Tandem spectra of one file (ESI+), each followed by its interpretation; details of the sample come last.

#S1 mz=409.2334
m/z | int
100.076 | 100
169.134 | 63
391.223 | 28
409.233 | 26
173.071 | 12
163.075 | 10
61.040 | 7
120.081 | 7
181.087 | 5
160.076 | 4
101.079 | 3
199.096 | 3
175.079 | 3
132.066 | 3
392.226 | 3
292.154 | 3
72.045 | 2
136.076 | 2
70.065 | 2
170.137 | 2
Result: Losses from the precursor: H2O to 391.223. Ranked ion formulas (unconfirmed): C21H33N2O6+ (88% of fragment height). If right, neutral C21H32N2O6, [M+H]+. If C21H33N2O6+: assigned ions: 391.223 C21H31N2O5+, 181.087 C10H13O3+, 173.071 C10H9N2O+, 169.134 C9H17N2O+, 163.075 C10H11O2+, 160.076 C10H10NO+, 120.081 C8H10N+, 100.076 C5H10NO+. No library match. It comes off at 1.9 min.

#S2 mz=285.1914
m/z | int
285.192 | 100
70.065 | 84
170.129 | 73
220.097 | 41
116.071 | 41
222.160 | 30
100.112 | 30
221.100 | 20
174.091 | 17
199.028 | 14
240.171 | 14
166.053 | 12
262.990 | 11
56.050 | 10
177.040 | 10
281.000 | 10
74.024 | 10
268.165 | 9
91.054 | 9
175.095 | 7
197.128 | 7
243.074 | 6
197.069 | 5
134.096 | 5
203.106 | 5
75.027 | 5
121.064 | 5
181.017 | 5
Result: Ion C13H25N4O3+, likely [M+H]+ of C13H24N4O3; structure open. It comes off at 1.9 min.
Assigned peaks: m/z 285.192 C13H25N4O3+ (precursor) | m/z 268.165 C13H22N3O3+ loss of NH3 | m/z 240.171 C12H22N3O2+ loss of CH3NO | m/z 222.160 C12H20N3O+ loss of CH5NO2 | m/z 197.128 C10H17N2O2+ loss of C3H8N2O | m/z 174.091 C11H12NO+ loss of C2H13N3O2 | m/z 170.129 C8H16N3O+ loss of C5H9NO2 | m/z 134.096 C9H12N+ loss of C4H13N3O3 | m/z 121.064 C8H9O+ loss of C5H16N4O2 | m/z 116.071 C5H10NO2+ loss of C8H15N3O | m/z 100.112 C6H14N+ loss of C7H11N3O3 | m/z 91.054 C7H7+ loss of C6H18N4O3 | m/z 74.024 C2H4NO2+ | m/z 70.065 C4H8N+ | m/z 56.050 C3H6N+

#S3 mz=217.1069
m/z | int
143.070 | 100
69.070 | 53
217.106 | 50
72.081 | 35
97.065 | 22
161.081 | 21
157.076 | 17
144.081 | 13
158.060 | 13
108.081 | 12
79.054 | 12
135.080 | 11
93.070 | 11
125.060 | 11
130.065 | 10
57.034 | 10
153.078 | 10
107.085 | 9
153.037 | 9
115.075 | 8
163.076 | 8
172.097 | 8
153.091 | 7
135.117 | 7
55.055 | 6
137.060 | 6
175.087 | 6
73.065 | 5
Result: Tentative composition C10H17O5+. It comes off at 1.9 min.
Assigned peaks: m/z 217.106 C10H17O5+ (precursor) | m/z 163.076 C10H11O2+ loss of 3 H2O | m/z 161.081 C7H13O4+ loss of C3H4O | m/z 153.091 C9H13O2+ loss of CH2O2 + H2O | m/z 143.070 C7H11O3+ loss of C3H6O2 | m/z 137.060 C8H9O2+ loss of C2H8O3 | m/z 135.080 C9H11O+ loss of CH6O4 | m/z 125.060 C7H9O2+ loss of C3H8O3 | m/z 115.075 C6H11O2+ loss of C4H6O3 | m/z 107.085 C8H11+ loss of C2H6O5 | m/z 97.065 C6H9O+ loss of C4H8O4 | m/z 93.070 C7H9+ loss of C3H8O5 | m/z 79.054 C6H7+ loss of C4H10O5 | m/z 73.065 C4H9O+ loss of C6H8O4 | m/z 69.070 C5H9+ loss of C5H8O5 | m/z 57.034 C3H5O+ loss of C7H12O4 | m/z 55.055 C4H7+ loss of C6H10O5

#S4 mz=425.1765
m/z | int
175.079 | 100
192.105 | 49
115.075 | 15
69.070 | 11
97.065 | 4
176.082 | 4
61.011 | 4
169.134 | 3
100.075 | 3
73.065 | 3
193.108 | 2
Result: Tentative composition C19H30NaO9+. This ion alone may not settle the call. Much of the strong signal is not assigned to this ion. It comes off at 1.9 min.

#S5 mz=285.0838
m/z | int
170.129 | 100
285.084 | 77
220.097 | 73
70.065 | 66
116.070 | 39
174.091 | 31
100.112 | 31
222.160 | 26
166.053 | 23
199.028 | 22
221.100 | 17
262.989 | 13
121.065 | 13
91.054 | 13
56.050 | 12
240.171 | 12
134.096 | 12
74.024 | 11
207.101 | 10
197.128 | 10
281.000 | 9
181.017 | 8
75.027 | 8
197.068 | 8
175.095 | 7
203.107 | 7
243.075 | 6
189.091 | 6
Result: Ion C13H14N2NaO4+, likely [M+Na]+ of C13H14N2O4; structure open. Likely class: Indoles and derivatives. This ion alone may not settle the call. It comes off at 1.9 min.
Assigned peaks: m/z 285.084 C13H14N2NaO4+ (precursor) | m/z 243.075 C13H11N2O3+ loss of H3NaO | m/z 220.097 C12H14NO3+ loss of CNNaO | m/z 197.068 C10H10N2NaO+ loss of C3H4O3 | m/z 189.091 C12H13O2+ loss of CHN2NaO2 | m/z 174.091 C11H12NO+ loss of C2H2NNaO3 | m/z 166.053 C11H6N2+• | m/z 134.096 C9H12N+ loss of C4H2NNaO4 | m/z 121.065 C8H9O+ loss of C5H5N2NaO3 | m/z 116.070 C5H10NO2+ loss of C8H4NNaO2 | m/z 91.054 C7H7+ loss of C6H7N2NaO4 | m/z 74.024 C2H4NO2+ | m/z 70.065 C4H8N+ | m/z 56.050 C3H6N+

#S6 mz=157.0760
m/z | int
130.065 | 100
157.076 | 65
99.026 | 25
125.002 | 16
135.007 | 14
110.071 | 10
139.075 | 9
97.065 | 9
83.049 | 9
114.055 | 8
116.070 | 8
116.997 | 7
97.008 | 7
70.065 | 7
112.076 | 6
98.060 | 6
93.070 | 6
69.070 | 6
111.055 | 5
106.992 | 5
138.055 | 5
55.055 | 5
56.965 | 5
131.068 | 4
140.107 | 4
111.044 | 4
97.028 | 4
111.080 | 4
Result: Ion C10H9N2+, likely [M+H]+ of C10H8N2; structure open. It comes off at 1.9 min.
Assigned peaks: m/z 157.076 C10H9N2+ (precursor) | m/z 130.065 C9H8N+ loss of HCN

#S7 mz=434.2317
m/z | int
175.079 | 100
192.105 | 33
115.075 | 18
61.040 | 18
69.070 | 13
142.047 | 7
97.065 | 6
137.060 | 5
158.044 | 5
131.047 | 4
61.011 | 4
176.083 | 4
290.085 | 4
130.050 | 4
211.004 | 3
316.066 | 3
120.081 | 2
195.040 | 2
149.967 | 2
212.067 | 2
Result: Low-mass fragments fit 115.075 C6H11O2+, 97.065 C6H9O+, 69.070 C5H9+. Ranked ion formulas (unconfirmed): C19H36N3O6S+ (79% of fragment height). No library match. It comes off at 1.9 min.

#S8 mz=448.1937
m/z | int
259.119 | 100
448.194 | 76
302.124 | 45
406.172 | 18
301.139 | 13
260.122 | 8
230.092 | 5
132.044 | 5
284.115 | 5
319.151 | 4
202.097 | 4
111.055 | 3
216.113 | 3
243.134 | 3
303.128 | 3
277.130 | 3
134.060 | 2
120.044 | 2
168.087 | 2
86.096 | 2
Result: [M+H]+ of C19H25N7O6; best candidate, uncertain: NC1=NC2NCC(CNc3ccc(C(=O)NC(CCC(=O)O)C(=O)O)cc3)NC2C(=O)N1. It comes off at 1.9 min.
Candidates for C19H25N7O6 [M+H]+, with the chance of each: NC1=NC2NCC(CNc3ccc(C(=O)NC(CCC(=O)O)C(=O)O)cc3)NC2C(=O)N1, p=0.60 | not listed, p=0.40
Assigned peaks: m/z 448.194 C19H26N7O6+ (precursor) | m/z 406.172 C18H24N5O6+ loss of CH2N2 | m/z 302.124 C14H16N5O3+ loss of C5H10N2O3 | m/z 284.115 C14H14N5O2+ loss of C5H12N2O4 | m/z 230.092 C12H12N3O2+ | m/z 132.044 C8H6NO+

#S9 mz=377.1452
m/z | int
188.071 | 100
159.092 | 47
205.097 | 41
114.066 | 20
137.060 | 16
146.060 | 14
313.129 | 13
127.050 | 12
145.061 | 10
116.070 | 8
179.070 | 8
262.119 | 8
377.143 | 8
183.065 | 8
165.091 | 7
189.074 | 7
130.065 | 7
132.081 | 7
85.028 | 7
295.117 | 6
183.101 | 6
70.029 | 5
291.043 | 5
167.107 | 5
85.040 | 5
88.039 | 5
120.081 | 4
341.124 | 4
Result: [M+H]+ of C17H20N4O6; probably NC(CC(=O)O)C(=O)NCC(=O)NC(Cc1c[nH]c2ccccc12)C(=O)O or a near isomer. It comes off at 2.0 min.
Candidates for C17H20N4O6 [M+H]+, with the chance of each: NC(CC(=O)O)C(=O)NCC(=O)NC(Cc1c[nH]c2ccccc12)C(=O)O, p=0.75 | NCC(=O)NC(CC(=O)O)C(=O)NC(Cc1c[nH]c2ccccc12)C(=O)O, p=0.03 | not listed, p=0.22
Assigned peaks: m/z 377.143 C17H21N4O6+ (precursor) | m/z 341.124 C17H17N4O4+ loss of 2 H2O | m/z 313.129 C16H17N4O3+ loss of CH2O2 + H2O | m/z 295.117 C15H19O6+ loss of C2H2N4 | m/z 262.119 C13H16N3O3+ loss of C4H5NO3 | m/z 205.097 C11H13N2O2+ loss of C6H8N2O4 | m/z 188.071 C11H10NO2+ loss of C6H11N3O4 | m/z 183.101 C10H15O3+ loss of C7H6N4O3 | m/z 183.065 C9H11O4+ loss of C8H10N4O2 | m/z 179.070 C10H11O3+ loss of C7H10N4O3 | m/z 167.107 C10H15O2+ | m/z 165.091 C10H13O2+ | m/z 159.092 C10H11N2+ | m/z 146.060 C9H8NO+ | m/z 145.061 C5H9N2O3+ | m/z 137.060 C8H9O2+ | m/z 132.081 C9H10N+ | m/z 130.065 C9H8N+ | m/z 127.050 C5H7N2O2+ | m/z 120.081 C8H10N+ | m/z 116.070 C5H10NO2+ | m/z 114.066 C4H8N3O+ | m/z 88.039 C3H6NO2+ | m/z 85.040 C3H5N2O+ | m/z 85.028 C4H5O2+ | m/z 70.029 C3H4NO+

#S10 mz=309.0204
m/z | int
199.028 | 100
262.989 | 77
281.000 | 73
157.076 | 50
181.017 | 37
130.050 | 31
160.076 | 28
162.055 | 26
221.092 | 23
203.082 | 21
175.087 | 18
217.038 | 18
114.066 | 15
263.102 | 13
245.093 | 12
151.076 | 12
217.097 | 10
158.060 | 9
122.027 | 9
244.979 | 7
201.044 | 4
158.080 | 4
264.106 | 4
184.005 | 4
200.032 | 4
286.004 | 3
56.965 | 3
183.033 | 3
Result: Probably not a sample metabolite as such: calcium adduct ion, CaC11H13N2O4S+. It comes off at 1.9 min.

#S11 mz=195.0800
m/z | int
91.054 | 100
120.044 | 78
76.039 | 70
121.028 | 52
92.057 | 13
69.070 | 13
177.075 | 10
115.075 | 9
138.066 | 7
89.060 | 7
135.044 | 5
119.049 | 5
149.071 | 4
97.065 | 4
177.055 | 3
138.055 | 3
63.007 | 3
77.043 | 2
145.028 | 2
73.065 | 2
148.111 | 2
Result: Tentative composition C14H11O+. Much of the strong signal is not assigned to this ion. It comes off at 1.9 min.

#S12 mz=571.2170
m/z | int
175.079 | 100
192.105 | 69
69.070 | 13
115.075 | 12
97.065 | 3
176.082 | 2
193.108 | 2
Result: Low-mass fragments fit 115.075 C6H11O2+, 69.070 C5H9+. Formula: undetermined. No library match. It comes off at 1.9 min.

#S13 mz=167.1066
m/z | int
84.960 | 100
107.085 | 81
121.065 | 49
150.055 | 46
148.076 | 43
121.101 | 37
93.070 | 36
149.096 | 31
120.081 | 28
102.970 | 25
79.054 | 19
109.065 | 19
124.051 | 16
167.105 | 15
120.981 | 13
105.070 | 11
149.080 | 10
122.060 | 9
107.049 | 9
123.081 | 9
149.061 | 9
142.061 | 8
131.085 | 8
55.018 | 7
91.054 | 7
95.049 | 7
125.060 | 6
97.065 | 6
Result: Losses from the precursor: H2O to 149.096, CH2O2 to 121.101, C2H6O to 121.065, C2H4O2 to 107.085. Low-mass fragments fit 149.096 C10H13O+, 125.060 C7H9O2+, 124.051 C5H6N3O+, 123.081 C8H11O+, 122.060 C7H8NO+, 121.101 C9H13+, 121.065 C8H9O+, 120.081 C8H10N+, 109.065 C7H9O+, 107.085 C8H11+, 105.070 C8H9+, 97.065 C6H9O+, 95.049 C6H7O+, 93.070 C7H9+, 91.054 C7H7+, 79.054 C6H7+, 55.018 C3H3O+. Commonly read as 120.081 (phenylalanine immonium), though other structures fit. Formula: undetermined. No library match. It comes off at 2.0 min.

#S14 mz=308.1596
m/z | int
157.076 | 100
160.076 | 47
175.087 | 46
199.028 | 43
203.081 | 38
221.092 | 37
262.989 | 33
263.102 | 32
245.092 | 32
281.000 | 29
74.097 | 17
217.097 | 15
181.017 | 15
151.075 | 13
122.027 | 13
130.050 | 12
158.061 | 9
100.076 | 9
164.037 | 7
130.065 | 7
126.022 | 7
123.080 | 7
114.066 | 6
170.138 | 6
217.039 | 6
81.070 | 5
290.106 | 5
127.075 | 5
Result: Losses from the precursor: C2H7N to 263.102, C3H9NO2 to 217.097. Ranked ion formulas (unconfirmed): C15H22N3O4+ (75% of fragment height). If right, neutral C15H21N3O4, [M+H]+. If C15H22N3O4+: peaks explained: 263.102 C13H15N2O4+, 245.092 C13H13N2O3+, 221.092 C11H13N2O3+, 217.097 C12H13N2O2+, 203.081 C11H11N2O2+, 175.087 C10H11N2O+, 160.076 C10H10NO+, 158.061 C10H8NO+, 157.076 C10H9N2+, 151.075 C9H11O2+, 130.065 C9H8N+, 130.050 C5H8NO3+, 127.075 C7H11O2+, 123.080 C8H11O+, 114.066 C4H8N3O+, 100.076 C5H10NO+, 81.070 C6H9+, 74.097 C4H12N+. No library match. It comes off at 2.0 min.

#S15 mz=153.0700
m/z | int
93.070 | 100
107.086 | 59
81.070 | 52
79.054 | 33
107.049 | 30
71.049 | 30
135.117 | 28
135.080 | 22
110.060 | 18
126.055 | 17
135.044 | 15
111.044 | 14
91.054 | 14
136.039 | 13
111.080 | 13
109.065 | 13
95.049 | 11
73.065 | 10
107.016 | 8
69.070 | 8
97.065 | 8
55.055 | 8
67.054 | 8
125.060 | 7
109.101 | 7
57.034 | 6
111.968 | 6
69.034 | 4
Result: Low-mass fragments fit 73.065 C4H9O+. Formula: undetermined. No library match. It comes off at 1.9 min.

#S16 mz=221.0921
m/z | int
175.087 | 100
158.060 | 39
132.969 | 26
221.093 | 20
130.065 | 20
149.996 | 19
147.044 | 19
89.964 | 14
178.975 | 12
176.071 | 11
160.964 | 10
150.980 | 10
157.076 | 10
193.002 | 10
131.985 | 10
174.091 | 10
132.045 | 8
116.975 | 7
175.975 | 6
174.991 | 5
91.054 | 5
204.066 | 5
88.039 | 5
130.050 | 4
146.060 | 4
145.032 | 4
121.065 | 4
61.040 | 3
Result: Ion C11H13N2O3+, likely [M+H]+ of C11H12N2O3; structure open. This scan alone may not settle the call. It comes off at 1.9 min.
Candidates for C11H12N2O3 [M+H]+, with the chance of each: Oxindolylalanine, NC(CC1C(=O)Nc2ccccc21)C(=O)O, p=0.35 | not listed, p=0.65
Assigned peaks: m/z 221.093 C11H13N2O3+ (precursor) | m/z 204.066 C11H10NO3+ loss of NH3 | m/z 176.071 C10H10NO2+ loss of CH3NO | m/z 175.087 C10H11N2O+ loss of CH2O2 | m/z 158.060 C10H8NO+ loss of CH5NO2 | m/z 157.076 C10H9N2+ loss of CH2O2 + H2O | m/z 147.044 C9H7O2+ loss of C2H6N2O | m/z 146.060 C9H8NO+ loss of C2H5NO2 | m/z 132.045 C8H6NO+ loss of C3H7NO2 | m/z 130.065 C9H8N+ loss of C2H5NO3 | m/z 130.050 C5H8NO3+ loss of C6H5N | m/z 91.054 C7H7+ loss of C4H6N2O3 | m/z 88.039 C3H6NO2+ loss of C8H7NO

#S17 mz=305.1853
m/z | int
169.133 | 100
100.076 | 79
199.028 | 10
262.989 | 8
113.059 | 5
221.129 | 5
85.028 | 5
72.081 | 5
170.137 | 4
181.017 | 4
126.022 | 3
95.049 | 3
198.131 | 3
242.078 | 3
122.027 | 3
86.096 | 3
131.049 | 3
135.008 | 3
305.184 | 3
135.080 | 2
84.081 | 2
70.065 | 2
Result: Tentative composition C17H25N2O3+. It comes off at 1.9 min.
Assigned peaks: m/z 305.184 C17H25N2O3+ (precursor) | m/z 221.129 C12H17N2O2+ loss of C5H8O | m/z 169.133 C9H17N2O+ loss of C8H8O2 | m/z 113.059 C6H9O2+ loss of C11H16N2O | m/z 100.076 C5H10NO+ | m/z 85.028 C4H5O2+ | m/z 72.081 C4H10N+

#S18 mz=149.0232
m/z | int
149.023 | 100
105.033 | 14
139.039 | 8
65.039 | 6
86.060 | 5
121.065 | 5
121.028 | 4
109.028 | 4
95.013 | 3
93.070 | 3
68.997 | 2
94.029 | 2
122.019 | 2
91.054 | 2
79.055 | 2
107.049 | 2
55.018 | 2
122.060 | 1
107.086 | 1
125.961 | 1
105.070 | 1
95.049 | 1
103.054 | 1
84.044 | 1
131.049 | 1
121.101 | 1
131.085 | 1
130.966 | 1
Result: Tentative composition C8H5O3+. It comes off at 2.0 min.

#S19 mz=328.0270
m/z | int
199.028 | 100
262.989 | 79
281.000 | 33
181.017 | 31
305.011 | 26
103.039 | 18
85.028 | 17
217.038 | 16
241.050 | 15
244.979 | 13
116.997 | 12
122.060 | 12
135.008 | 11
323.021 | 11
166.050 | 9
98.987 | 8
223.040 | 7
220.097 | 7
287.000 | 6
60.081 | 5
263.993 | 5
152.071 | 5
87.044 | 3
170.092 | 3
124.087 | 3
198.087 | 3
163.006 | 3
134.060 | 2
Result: Likely metal adduct ion. It comes off at 1.9 min.

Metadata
Species: Homo sapiens
MS platform: Q Exactive
Preparation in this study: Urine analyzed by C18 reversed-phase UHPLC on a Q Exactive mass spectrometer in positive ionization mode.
This injection: method: C18 RP-UHPLC positive mode, Q Exactive; material: urine; clinical group: healthy
Dataset: SEED Grants - - Urine
